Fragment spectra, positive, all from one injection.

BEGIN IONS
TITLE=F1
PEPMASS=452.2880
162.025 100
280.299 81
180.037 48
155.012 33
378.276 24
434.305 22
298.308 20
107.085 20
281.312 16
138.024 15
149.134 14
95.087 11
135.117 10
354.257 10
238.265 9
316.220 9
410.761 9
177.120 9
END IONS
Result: Best ion formula, uncertain: C25H42NO4S+. A better scan would help confirm this. It comes off at 490 s.

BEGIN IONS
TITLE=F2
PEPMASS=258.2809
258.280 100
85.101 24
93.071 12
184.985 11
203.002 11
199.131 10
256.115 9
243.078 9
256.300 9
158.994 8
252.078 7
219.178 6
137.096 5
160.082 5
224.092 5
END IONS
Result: Best ion formula, uncertain: C16H36NO+. A better scan would help confirm this. It comes off at 492 s.

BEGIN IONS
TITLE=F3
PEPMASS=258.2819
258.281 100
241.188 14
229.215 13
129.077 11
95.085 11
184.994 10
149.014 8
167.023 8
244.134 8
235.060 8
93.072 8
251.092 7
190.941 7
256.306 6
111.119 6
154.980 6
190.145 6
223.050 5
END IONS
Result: Best ion formula, uncertain: C16H36NO+. A better scan would help confirm this. It comes off at 491 s.

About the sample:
Organism or sample type: Mus musculus
Mass spectrometer: maXis
Material: feces
Method: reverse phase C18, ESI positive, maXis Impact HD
Time: 11 months
Genotype: Cd8a knockout
Health: NASH, HCC, CD8KO
Extract: ethanol-water (9:1)
Treatment: high-fat diet
Strain: C57Bl/6
Antibiotics: none
Dataset: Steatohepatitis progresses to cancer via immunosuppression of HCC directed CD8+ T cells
